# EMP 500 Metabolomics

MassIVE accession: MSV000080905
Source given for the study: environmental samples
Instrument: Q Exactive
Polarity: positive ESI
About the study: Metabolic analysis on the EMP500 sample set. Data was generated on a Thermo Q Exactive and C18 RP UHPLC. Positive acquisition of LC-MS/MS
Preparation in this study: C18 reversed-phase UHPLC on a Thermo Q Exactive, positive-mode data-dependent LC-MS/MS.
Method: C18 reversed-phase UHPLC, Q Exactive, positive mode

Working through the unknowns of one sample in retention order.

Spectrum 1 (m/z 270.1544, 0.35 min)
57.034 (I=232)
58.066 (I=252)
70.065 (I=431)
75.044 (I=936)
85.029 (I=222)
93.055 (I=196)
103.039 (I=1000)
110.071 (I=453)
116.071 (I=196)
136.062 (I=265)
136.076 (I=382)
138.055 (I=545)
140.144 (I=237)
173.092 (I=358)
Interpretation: Low-mass fragments fit 140.144 C9H18N+, 93.055 C3H9O3+, 85.029 C4H5O2+, 75.044 C3H7O2+, 70.065 C4H8N+, 58.066 C3H8N+, 57.034 C3H5O+.

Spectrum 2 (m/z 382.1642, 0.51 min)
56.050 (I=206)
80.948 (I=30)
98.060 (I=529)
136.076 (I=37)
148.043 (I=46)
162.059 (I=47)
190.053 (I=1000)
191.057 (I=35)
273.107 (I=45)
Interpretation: Low-mass fragments fit 56.050 C3H6N+. Ranked ion formulas (unconfirmed): C14H28N3O7S+ 0.11.

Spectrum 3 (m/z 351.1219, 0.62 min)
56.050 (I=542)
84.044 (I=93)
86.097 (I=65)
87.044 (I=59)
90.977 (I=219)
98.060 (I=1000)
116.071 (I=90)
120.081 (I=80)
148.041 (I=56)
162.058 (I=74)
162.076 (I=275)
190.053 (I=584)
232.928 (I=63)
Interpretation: Low-mass fragments fit 120.081 C8H10N+, 116.071 C5H10NO2+, 87.044 C4H7O2+, 86.097 C5H12N+, 84.044 C4H6NO+, 56.050 C3H6N+. Ranked ion formulas (unconfirmed): C13H23N2O7S+ 0.25.
